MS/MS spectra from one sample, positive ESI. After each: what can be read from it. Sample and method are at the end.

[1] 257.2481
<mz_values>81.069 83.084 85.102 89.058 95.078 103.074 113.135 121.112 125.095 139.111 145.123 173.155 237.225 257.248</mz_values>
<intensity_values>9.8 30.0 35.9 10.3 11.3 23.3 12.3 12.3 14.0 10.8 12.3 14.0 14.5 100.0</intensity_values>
Ion formula C16H33O2+; adduct and structure open. Retention time: 6.9 min.

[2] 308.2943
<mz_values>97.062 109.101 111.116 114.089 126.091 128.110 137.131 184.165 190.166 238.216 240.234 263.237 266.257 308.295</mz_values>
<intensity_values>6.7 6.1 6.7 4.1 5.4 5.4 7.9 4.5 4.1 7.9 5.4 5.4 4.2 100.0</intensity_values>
Best ion formula, uncertain: C20H38NO+. Retention time: 6.8 min.

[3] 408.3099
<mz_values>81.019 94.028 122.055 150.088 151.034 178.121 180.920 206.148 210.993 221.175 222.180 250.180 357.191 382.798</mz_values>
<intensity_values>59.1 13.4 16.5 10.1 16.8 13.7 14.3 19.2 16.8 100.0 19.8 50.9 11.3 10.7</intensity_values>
Best ion formula, uncertain: C24H42NO4+. Retention time: 7.0 min.
Peaks:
81.019 CH5O4+
94.028 C5H4NO+
221.175 C11H25O4+
250.180 C15H24NO2+

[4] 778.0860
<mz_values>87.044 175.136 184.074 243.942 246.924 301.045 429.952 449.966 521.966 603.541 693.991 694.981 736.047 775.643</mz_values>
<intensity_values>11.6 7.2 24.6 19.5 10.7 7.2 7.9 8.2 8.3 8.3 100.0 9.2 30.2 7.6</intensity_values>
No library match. Formula: undetermined. Fragments with one fitting formula: 87.044 C4H7O2+. Retention time: 7.3 min.

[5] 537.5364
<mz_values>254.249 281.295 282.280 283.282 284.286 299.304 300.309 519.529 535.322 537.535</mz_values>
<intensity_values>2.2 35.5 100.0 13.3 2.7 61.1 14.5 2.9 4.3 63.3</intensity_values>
[M+H]+ of C34H68N2O2; a weak lead is N-[2-(hexadecanoylamino)ethyl]hexadecanamide, CCCCCCCCCCCCCCCC(=O)NCCNC(=O)CCCCCCCCCCCCCCC or something close to it. Retention time: 7.3 min.
Possible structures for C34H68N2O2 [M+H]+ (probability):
68% N-[2-(hexadecanoylamino)ethyl]hexadecanamide, CCCCCCCCCCCCCCCC(=O)NCCNC(=O)CCCCCCCCCCCCCCC
32% none of these
Peaks:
281.295 C18H37N2+
282.280 C18H36NO+
299.304 C18H39N2O+
537.535 C34H69N2O2+ (precursor)

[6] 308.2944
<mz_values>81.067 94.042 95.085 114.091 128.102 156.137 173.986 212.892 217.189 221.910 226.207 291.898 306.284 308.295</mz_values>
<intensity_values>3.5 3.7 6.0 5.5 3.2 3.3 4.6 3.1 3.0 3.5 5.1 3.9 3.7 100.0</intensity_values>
Best ion formula, uncertain: C20H38NO+. Retention time: 6.8 min.

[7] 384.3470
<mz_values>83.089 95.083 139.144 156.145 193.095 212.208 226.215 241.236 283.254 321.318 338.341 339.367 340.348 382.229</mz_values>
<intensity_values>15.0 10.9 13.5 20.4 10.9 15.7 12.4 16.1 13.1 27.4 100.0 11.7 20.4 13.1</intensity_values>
Ion formula C23H46NO3+; adduct and structure open. Retention time: 7.1 min.

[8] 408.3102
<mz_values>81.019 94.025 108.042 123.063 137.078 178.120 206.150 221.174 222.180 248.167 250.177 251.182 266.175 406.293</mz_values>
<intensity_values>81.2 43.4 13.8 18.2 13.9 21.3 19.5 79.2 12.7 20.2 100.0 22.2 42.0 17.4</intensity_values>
Best ion formula, uncertain: C24H42NO4+. A better scan would help confirm this. Retention time: 6.9 min.
Peaks:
81.019 CH5O4+
221.174 C11H25O4+
266.175 C15H24NO3+

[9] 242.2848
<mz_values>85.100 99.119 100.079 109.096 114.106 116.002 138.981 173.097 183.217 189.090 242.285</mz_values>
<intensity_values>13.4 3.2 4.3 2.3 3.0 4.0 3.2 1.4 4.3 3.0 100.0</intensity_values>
Ion formula C16H36N+; adduct and structure open. Retention time: 7.3 min.

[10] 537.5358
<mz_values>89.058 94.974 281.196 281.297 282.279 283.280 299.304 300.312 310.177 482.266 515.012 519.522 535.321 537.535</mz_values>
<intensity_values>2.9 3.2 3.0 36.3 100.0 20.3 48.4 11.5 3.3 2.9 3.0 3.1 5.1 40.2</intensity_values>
Best ion formula, uncertain: C34H69N2O2+. This spectrum alone may not be enough to confirm it. Retention time: 7.0 min.
Possible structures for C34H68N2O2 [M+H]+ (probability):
48% N-[2-(hexadecanoylamino)ethyl]hexadecanamide, CCCCCCCCCCCCCCCC(=O)NCCNC(=O)CCCCCCCCCCCCCCC
52% none of these
Peaks:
282.279 C18H36NO+
299.304 C18H39N2O+
537.535 C34H69N2O2+ (precursor)

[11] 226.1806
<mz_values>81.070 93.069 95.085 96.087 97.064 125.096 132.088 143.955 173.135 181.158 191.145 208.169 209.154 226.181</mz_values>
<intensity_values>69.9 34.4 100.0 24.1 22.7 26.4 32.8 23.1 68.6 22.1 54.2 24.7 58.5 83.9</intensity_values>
Ion formula C13H24NO2+; adduct and structure open. Retention time: 6.9 min.

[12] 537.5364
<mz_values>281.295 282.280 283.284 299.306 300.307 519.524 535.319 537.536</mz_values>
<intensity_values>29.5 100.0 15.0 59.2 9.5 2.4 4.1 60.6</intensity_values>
[M+H]+ of C34H68N2O2; a weak lead is N-[2-(hexadecanoylamino)ethyl]hexadecanamide, CCCCCCCCCCCCCCCC(=O)NCCNC(=O)CCCCCCCCCCCCCCC or something close to it. Retention time: 7.2 min.
Possible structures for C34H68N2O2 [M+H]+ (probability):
68% N-[2-(hexadecanoylamino)ethyl]hexadecanamide, CCCCCCCCCCCCCCCC(=O)NCCNC(=O)CCCCCCCCCCCCCCC
32% none of these
Peaks:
281.295 C18H37N2+
282.280 C18H36NO+
299.306 C18H39N2O+
537.536 C34H69N2O2+ (precursor)

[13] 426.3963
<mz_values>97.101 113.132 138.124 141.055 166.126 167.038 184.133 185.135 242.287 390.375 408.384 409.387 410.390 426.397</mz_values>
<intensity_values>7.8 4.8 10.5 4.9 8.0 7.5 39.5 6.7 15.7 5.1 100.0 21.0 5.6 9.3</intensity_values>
Best ion formula, uncertain: C26H52NO3+. A better scan would help confirm this. Retention time: 7.3 min.
Peaks:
97.101 C7H13+
113.132 C8H17+
141.055 C7H9O3+
184.133 C10H18NO2+
390.375 C26H48NO+
408.384 C26H50NO2+
426.397 C26H52NO3+ (precursor)

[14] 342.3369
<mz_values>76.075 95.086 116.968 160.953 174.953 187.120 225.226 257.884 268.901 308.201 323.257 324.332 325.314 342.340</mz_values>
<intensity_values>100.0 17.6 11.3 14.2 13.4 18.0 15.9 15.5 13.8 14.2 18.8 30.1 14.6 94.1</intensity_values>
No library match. Formula: undetermined. Fragments with one fitting formula: 95.086 C7H11+, 76.075 C3H10NO+. Retention time: 6.9 min.

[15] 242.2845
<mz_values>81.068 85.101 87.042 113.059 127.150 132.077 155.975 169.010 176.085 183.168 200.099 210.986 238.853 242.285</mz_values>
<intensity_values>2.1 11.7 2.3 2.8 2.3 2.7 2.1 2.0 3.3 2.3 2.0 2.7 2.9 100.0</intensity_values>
Ion formula C16H36N+; adduct and structure open. Retention time: 6.9 min.

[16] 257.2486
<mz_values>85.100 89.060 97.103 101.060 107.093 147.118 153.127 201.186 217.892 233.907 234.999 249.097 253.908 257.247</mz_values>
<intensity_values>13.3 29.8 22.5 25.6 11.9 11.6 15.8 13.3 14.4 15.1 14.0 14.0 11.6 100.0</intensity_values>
Best ion formula, uncertain: C16H33O2+. Retention time: 6.9 min.

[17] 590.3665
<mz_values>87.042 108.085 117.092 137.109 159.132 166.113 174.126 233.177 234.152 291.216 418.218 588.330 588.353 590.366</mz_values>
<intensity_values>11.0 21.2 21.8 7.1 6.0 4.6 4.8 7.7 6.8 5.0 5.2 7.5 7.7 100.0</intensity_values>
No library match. Formula: undetermined. Retention time: 6.8 min.

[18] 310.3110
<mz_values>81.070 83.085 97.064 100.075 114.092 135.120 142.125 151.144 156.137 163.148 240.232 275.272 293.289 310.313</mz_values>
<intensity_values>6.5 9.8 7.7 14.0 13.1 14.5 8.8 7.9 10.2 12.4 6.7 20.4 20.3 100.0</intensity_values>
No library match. Formula: undetermined. Fragments with one fitting formula: 114.092 C6H12NO+, 83.085 C6H11+, 81.070 C6H9+. Retention time: 7.2 min.

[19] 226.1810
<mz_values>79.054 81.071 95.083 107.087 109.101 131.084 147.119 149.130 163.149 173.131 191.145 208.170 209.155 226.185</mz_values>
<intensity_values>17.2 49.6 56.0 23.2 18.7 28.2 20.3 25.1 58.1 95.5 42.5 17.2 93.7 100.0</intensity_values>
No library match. Formula: undetermined. Losses from the precursor: NH3 to 209.155, H2O to 208.170. Fragments with one fitting formula: 109.101 C8H13+, 81.071 C6H9+, 79.054 C6H7+. Retention time: 6.9 min.

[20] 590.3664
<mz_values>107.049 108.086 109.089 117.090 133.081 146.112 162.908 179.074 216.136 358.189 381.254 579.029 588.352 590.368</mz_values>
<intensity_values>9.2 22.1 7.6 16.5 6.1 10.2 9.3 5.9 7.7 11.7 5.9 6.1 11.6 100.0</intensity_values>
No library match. Formula: undetermined. Retention time: 6.8 min.

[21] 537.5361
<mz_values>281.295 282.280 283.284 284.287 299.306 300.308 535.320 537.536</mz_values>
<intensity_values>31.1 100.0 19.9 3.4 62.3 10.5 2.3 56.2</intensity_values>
[M+H]+ of C34H68N2O2; a weak lead is N-[2-(hexadecanoylamino)ethyl]hexadecanamide, CCCCCCCCCCCCCCCC(=O)NCCNC(=O)CCCCCCCCCCCCCCC or something close to it. Retention time: 7.3 min.
Possible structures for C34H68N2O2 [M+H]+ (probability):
68% N-[2-(hexadecanoylamino)ethyl]hexadecanamide, CCCCCCCCCCCCCCCC(=O)NCCNC(=O)CCCCCCCCCCCCCCC
32% none of these
Peaks:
281.295 C18H37N2+
282.280 C18H36NO+
299.306 C18H39N2O+
537.536 C34H69N2O2+ (precursor)

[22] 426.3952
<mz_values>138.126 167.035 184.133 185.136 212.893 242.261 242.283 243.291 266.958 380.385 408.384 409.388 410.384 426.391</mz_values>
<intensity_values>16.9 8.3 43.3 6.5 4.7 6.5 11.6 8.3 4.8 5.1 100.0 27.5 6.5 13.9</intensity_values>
Best ion formula, uncertain: C26H52NO3+. A better scan would help confirm this. Retention time: 7.2 min.
Peaks:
184.133 C10H18NO2+
242.283 C16H36N+
408.384 C26H50NO2+
426.391 C26H52NO3+ (precursor)

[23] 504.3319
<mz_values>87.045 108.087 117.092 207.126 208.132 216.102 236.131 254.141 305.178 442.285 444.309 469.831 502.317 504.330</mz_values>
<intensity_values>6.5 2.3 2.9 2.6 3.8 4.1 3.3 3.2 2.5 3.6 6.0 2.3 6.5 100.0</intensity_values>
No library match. Formula: undetermined. Losses from the precursor: C2H4O2 to 444.309. Fragments with one fitting formula: 117.092 C6H13O2+, 87.045 C4H7O2+. Retention time: 6.7 min.

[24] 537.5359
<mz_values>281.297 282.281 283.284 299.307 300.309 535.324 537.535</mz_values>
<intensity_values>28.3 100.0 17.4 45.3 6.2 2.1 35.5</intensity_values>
Best ion formula, uncertain: C34H69N2O2+. This spectrum alone may not be enough to confirm it. Retention time: 7.2 min.
Possible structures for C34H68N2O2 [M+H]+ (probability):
42% N-[2-(hexadecanoylamino)ethyl]hexadecanamide, CCCCCCCCCCCCCCCC(=O)NCCNC(=O)CCCCCCCCCCCCCCC
58% none of these
Peaks:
282.281 C18H36NO+
299.307 C18H39N2O+
537.535 C34H69N2O2+ (precursor)

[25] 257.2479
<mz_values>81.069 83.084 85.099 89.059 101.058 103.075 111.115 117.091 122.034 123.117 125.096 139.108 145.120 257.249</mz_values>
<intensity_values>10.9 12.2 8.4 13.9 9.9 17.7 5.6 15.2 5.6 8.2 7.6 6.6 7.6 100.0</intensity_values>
Ion formula C16H33O2+; adduct and structure open. A better scan would help confirm this. Retention time: 6.9 min.

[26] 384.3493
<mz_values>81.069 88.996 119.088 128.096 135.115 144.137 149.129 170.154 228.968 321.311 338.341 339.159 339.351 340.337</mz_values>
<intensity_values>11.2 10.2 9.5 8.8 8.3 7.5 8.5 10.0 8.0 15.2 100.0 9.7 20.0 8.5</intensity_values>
C23H46NO3+; most likely C23H45NO3 as [M+H]+. No structure assigned. A better scan would help confirm this. Retention time: 7.1 min.
Possible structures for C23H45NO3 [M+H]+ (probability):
5% Serinolamide A, CCCCCCCCCCCCCC=CCCC(=O)N(C)C(CO)COC
5% 5-(octadecylamino)-5-oxopentanoic acid, CCCCCCCCCCCCCCCCCCNC(=O)CCCC(=O)O
90% none of these
Peaks:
81.069 C6H9+
144.137 C8H18NO+
170.154 C10H20NO+
338.341 C22H44NO+

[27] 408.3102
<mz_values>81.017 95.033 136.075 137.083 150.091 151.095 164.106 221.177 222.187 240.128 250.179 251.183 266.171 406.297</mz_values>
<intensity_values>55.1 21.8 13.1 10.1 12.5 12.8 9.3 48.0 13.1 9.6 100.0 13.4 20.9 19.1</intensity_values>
Best ion formula, uncertain: C24H42NO4+. A better scan would help confirm this. Retention time: 6.9 min.
Peaks:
81.017 CH5O4+
95.033 C2H7O4+
136.075 C8H10NO+
137.083 C8H11NO+•
150.091 C9H12NO+
164.106 C10H14NO+
221.177 C14H23NO+•
250.179 C15H24NO2+

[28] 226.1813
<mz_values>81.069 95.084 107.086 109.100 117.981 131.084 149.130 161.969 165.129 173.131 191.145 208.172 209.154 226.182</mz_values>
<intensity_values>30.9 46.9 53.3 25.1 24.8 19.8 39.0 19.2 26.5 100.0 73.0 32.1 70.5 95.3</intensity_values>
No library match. Formula: undetermined. Losses from the precursor: NH3 to 209.154, H2O + NH3 to 191.145. Fragments with one fitting formula: 107.086 C8H11+, 81.069 C6H9+. Retention time: 6.9 min.

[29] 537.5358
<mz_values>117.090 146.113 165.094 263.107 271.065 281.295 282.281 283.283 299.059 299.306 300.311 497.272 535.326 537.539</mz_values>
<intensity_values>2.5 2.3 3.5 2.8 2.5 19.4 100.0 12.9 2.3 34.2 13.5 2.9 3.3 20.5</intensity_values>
Best ion formula, uncertain: C34H69N2O2+. This spectrum alone may not be enough to confirm it. Retention time: 6.9 min.

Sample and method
Acquired on: maXis
This injection: run type: blank
Study: AMG 500 09202016
Accession: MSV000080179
